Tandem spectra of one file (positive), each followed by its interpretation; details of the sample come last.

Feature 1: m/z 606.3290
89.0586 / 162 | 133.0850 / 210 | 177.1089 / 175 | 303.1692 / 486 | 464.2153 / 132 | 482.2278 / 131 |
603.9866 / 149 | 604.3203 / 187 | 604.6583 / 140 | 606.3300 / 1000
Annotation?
By mass alone: 89.0586 C4H9O2+. No formula scored well. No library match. RT 4.2 min.

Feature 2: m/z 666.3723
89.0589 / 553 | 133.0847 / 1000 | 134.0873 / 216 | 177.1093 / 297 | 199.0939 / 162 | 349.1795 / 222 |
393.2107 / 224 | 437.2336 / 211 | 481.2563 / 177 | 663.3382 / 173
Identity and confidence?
By mass alone: 89.0589 C4H9O2+. No formula scored well. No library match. RT 3.9 min.

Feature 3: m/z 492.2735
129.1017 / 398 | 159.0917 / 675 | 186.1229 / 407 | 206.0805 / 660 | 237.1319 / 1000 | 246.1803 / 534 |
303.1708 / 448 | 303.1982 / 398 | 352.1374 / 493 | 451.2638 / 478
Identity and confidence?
By mass alone: 129.1017 C6H13N2O+. No formula scored well. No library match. RT 3.8 min.

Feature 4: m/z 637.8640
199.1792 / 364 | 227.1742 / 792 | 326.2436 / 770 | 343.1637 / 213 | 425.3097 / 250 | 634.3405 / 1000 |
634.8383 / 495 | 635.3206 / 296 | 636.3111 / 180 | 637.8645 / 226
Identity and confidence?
No formula scored well. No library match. RT 3.9 min.

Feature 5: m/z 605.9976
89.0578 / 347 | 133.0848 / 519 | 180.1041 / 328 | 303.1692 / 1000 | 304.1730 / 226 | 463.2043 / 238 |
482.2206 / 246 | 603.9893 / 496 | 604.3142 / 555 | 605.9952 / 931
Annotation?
By mass alone: 89.0578 C4H9O2+. No formula scored well. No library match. RT 4.2 min.

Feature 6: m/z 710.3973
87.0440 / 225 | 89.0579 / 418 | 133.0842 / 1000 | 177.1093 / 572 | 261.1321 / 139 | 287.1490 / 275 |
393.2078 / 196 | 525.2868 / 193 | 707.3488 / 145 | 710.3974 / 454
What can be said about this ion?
By mass alone: 89.0579 C4H9O2+, 87.0440 C4H7O2+. No formula scored well. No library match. RT 4.0 min.

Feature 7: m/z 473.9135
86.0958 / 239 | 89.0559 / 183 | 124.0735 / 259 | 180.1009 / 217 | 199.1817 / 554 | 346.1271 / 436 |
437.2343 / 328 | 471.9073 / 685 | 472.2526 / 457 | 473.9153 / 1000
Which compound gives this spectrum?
By mass alone: 86.0958 C5H12N+. No formula scored well. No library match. RT 4.0 min.

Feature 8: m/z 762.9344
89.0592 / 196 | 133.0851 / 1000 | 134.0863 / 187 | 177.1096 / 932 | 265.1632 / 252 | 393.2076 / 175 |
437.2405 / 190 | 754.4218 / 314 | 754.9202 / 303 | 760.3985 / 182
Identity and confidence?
By mass alone: 133.0851 C6H13O3+, 89.0592 C4H9O2+. No formula scored well. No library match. RT 4.0 min.

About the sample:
Organism: Homo sapiens
Mass spectrometer: maXis
Study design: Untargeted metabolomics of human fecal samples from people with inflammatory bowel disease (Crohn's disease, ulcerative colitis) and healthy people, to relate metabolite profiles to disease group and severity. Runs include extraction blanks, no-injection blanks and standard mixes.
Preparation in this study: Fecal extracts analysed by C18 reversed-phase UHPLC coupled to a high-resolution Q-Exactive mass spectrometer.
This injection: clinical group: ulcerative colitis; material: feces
Title: IBD Severity Part 2 Human Samples
